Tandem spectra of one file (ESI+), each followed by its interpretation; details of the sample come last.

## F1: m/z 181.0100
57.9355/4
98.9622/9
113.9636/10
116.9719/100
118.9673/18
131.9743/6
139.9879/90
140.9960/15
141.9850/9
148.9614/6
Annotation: Reads as inorganic or metal-containing ion. A better scan would help confirm this. Estimated probability 0.53. Elutes at 384 s.

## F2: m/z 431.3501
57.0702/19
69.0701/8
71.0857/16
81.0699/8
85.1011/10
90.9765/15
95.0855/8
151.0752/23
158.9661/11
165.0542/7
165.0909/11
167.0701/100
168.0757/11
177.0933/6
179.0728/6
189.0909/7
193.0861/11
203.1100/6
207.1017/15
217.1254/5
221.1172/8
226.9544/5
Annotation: Fragments: 207.1017 C12H15O3+, 193.0861 C11H13O3+, 167.0701 C9H11O3+, 151.0752 C9H11O2+, 71.0857 C5H11+, 57.0702 C4H9+. Ion C28H47O3+, likely [M+H]+ of C28H46O3; structure open. Likely class: Prenol lipids. Estimated probability 0.75. Elutes at 376 s.
Ranked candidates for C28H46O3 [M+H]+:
CC(=CCC1=C(O)C(C)=C(C)C(=O)C1=O)CCCC(C)CCCC(C)CCCC(C)C: 0.25
CC1=C(C)C2=C(CCC(C)(CCCC(C)CCCC(C)CCCC(C)C)O2)C(=O)C1=O: 0.19
2-hexadecyl-2,7,8-trimethyl-3,4-dihydrochromene-5,6-dione, CCCCCCCCCCCCCCCCC1(C)CCC2=C(O1)C(C)=C(C)C(=O)C2=O: 0.03
other: 0.53

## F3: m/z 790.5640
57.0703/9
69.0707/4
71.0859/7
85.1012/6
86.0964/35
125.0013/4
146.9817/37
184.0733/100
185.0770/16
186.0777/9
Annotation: Ion C42H81NO10P+, likely [M+H]+ of C42H80NO10P; structure open. A better scan would help confirm this. Estimated probability 0.73. Elutes at 381 s.

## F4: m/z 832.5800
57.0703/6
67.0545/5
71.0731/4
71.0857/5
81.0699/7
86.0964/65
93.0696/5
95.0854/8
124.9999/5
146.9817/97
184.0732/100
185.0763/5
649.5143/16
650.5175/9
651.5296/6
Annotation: Assigned ions: 146.9817 C2H5NaO4P+, 95.0854 C7H11+, 86.0964 C5H12N+, 81.0699 C6H9+, 71.0857 C5H11+, 57.0703 C4H9+. Tentative composition C46H84NNaO8P+. Likely class: Glycerophospholipids. Estimated probability 0.81. Elutes at 380 s.

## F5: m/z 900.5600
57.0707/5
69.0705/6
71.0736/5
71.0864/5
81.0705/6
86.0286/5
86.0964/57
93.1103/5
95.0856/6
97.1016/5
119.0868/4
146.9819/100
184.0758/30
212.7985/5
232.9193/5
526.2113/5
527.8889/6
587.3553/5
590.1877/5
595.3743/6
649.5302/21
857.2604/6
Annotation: Fragments with one fitting formula: 95.0856 C7H11+, 86.0964 C5H12N+, 81.0705 C6H9+, 69.0705 C5H9+, 57.0707 C4H9+. Elutes at 384 s.

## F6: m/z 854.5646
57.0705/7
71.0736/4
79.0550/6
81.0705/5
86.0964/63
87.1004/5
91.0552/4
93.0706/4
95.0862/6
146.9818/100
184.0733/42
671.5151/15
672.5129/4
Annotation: Assigned ions: 146.9818 C2H5NaO4P+, 86.0964 C5H12N+, 57.0705 C4H9+. A weak lead: PC 40:7, C48H82NO8P, [M+Na]+. Estimated probability 0.59. Elutes at 383 s.

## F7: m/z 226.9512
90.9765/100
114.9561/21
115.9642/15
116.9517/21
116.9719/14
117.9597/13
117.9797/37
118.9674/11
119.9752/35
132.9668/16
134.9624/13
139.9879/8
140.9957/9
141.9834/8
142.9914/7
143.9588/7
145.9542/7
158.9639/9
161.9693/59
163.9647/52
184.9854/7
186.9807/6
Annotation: Reads as inorganic or metal-containing ion. Estimated probability 0.80. Elutes at 375 s.

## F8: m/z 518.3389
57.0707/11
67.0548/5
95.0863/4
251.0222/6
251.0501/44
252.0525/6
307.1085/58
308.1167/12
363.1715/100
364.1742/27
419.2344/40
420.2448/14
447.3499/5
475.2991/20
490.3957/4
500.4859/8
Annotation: Peaks explained: 363.1715 C20H28O4P+, 307.1085 C16H20O4P+. Tentative composition C30H49NO4P+. Estimated probability 0.70. Elutes at 381 s.
Ranked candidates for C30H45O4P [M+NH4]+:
C=COP(=O)(Oc1ccc(C(C)(C)C)cc1C(C)(C)C)Oc1ccc(C(C)(C)C)cc1C(C)(C)C (in silico): 0.18
other: 0.82

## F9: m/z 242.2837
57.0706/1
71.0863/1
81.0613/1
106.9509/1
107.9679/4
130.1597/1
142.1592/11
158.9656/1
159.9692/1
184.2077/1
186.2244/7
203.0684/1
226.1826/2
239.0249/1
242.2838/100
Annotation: Fragment formulas: 142.1592 C9H20N+, 71.0863 C5H11+, 57.0706 C4H9+. Composition C16H36N+; not identified further. Elutes at 386 s.

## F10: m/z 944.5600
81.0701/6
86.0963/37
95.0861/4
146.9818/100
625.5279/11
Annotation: Fragments with one fitting formula: 86.0963 C5H12N+, 81.0701 C6H9+. Elutes at 374 s.

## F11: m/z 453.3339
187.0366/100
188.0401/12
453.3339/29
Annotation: Tentative composition C28H46NaO3+. Estimated probability 0.58. Elutes at 381 s.
Ranked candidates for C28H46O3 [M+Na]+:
Cc1c(O)cc2c(c1C=O)OC(C)(CCCC(C)CCCC(C)CCCC(C)C)CC2: 0.11
Cc1cc(O)c(C=O)c2c1OC(C)(CCCC(C)CCCC(C)CCCC(C)C)CC2: 0.10
CC(=O)c1c(O)ccc2c1OC(C)(CCCC(C)CCCC(C)CCCC(C)C)CC2: 0.06
CC(=O)c1cc2c(cc1O)OC(C)(CCCC(C)CCCC(C)CCCC(C)C)CC2: 0.04
other: 0.69

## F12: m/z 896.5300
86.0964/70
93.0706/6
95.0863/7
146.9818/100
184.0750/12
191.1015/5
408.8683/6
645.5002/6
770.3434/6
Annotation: Fragments with one fitting formula: 95.0863 C7H11+, 93.0706 C7H9+, 86.0964 C5H12N+. Elutes at 380 s.

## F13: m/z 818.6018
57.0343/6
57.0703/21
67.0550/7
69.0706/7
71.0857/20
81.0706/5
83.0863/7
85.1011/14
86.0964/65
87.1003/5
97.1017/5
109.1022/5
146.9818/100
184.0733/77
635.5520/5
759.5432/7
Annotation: Fragments with one fitting formula: 86.0964 C5H12N+, 85.1011 C6H13+, 71.0857 C5H11+, 69.0706 C5H9+, 57.0703 C4H9+. Elutes at 375 s.

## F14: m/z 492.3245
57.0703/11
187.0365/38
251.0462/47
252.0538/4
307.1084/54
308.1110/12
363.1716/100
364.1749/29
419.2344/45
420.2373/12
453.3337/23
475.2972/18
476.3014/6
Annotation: Mass differences fit NH3 to 475.2972. Fragments: 363.1716 C20H28O4P+, 307.1084 C16H20O4P+. [M+NH4]+ of C28H43O4P; best candidate, uncertain: bis(2,4-ditert-butylphenyl) hydrogen phosphate, CC(C)(C)c1ccc(OP(=O)(O)Oc2ccc(C(C)(C)C)cc2C(C)(C)C)c(C(C)(C)C)c1. Likely class: Organic phosphoric acids and derivatives. Estimated probability 0.62. Elutes at 381 s.
Ranked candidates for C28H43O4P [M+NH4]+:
bis(2,4-ditert-butylphenyl) hydrogen phosphate, CC(C)(C)c1ccc(OP(=O)(O)Oc2ccc(C(C)(C)C)cc2C(C)(C)C)c(C(C)(C)C)c1: 0.62
bis(2,6-ditert-butylphenyl) hydrogen phosphate, CC(C)(C)c1cccc(C(C)(C)C)c1OP(=O)(O)Oc1c(C(C)(C)C)cccc1C(C)(C)C: 0.04
bis(3,5-ditert-butylphenyl) hydrogen phosphate, CC(C)(C)c1cc(OP(=O)(O)Oc2cc(C(C)(C)C)cc(C(C)(C)C)c2)cc(C(C)(C)C)c1: 0.03
other: 0.31

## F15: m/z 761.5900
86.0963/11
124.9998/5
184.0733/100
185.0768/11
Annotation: Probably PC 34:1, C42H82NO8P, as [M+H]+. The selected precursor is its M+1 isotope peak. Estimated probability 0.86. Elutes at 372 s.

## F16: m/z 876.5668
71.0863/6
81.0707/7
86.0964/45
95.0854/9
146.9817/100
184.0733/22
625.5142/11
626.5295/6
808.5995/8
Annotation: Fragments with one fitting formula: 95.0854 C7H11+, 86.0964 C5H12N+, 81.0707 C6H9+, 71.0863 C5H11+. Elutes at 384 s.

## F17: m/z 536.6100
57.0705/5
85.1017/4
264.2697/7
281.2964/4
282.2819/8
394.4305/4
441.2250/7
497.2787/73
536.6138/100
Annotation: Tentative composition C37H78N+. A better scan would help confirm this. Elutes at 388 s.

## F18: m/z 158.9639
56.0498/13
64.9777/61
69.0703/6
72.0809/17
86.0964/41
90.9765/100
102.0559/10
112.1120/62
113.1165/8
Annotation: Not annotated. Elutes at 373 s.

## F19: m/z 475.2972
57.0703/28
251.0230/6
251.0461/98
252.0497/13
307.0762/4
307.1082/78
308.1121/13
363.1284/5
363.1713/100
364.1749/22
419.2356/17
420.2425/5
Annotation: Mass differences fit C4H8 to 419.2356. Assigned ions: 363.1713 C20H28O4P+, 307.1082 C16H20O4P+, 251.0461 C12H12O4P+, 57.0703 C4H9+. Ion C28H44O4P+, likely [M+H]+ of C28H43O4P; structure open. Likely class: Organic phosphoric acids and derivatives. Estimated probability 0.90. Elutes at 383 s.
Ranked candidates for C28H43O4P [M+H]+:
bis(2,4-ditert-butylphenyl) hydrogen phosphate, CC(C)(C)c1ccc(OP(=O)(O)Oc2ccc(C(C)(C)C)cc2C(C)(C)C)c(C(C)(C)C)c1: 0.30
bis(2,6-ditert-butylphenyl) hydrogen phosphate, CC(C)(C)c1cccc(C(C)(C)C)c1OP(=O)(O)Oc1c(C(C)(C)C)cccc1C(C)(C)C: 0.07
CC(C)(C)CC(C)(C)c1ccc(OP(=O)(O)Oc2ccc(C(C)(C)CC(C)(C)C)cc2)cc1: 0.04
bis(3,5-ditert-butylphenyl) hydrogen phosphate, CC(C)(C)c1cc(OP(=O)(O)Oc2cc(C(C)(C)C)cc(C(C)(C)C)c2)cc(C(C)(C)C)c1: 0.03
other: 0.56

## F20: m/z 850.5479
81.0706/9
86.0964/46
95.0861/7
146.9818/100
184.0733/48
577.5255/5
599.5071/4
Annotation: Fragments with one fitting formula: 95.0861 C7H11+, 86.0964 C5H12N+, 81.0706 C6H9+. Elutes at 383 s.

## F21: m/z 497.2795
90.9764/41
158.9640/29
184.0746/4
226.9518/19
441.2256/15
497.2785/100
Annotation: Composition C28H43NaO4P+; not identified further. This ion alone may not settle the call. Much of the strong signal is not assigned to this ion. Elutes at 383 s.

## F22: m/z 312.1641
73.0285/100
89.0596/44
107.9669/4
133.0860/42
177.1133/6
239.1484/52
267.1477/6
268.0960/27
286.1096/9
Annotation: Peaks explained: 239.1484 C10H23O6+, 133.0860 C6H13O3+, 89.0596 C4H9O2+, 73.0285 C3H5O2+. Ion C12H26NO8+, likely [M+NH4]+ of C12H22O8; structure open. Estimated probability 0.82. Elutes at 379 s.
Ranked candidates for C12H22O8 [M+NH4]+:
O=COCCOCCOCCOCCOCCOC=O (in silico): 0.16
O=C(O)CCOCCOCCOCCOCCC(=O)O: 0.05
other: 0.79

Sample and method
Organism or sample type: Homo sapiens
Mass spectrometer: Q Exactive
Preparation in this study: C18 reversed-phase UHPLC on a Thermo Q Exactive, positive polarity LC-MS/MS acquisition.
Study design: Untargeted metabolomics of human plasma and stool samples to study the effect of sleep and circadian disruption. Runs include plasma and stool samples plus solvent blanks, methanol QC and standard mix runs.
Sample metadata: material: blood plasma; method: C18 RP-UHPLC, positive mode, Q Exactive
Project: ONR HumanStudy
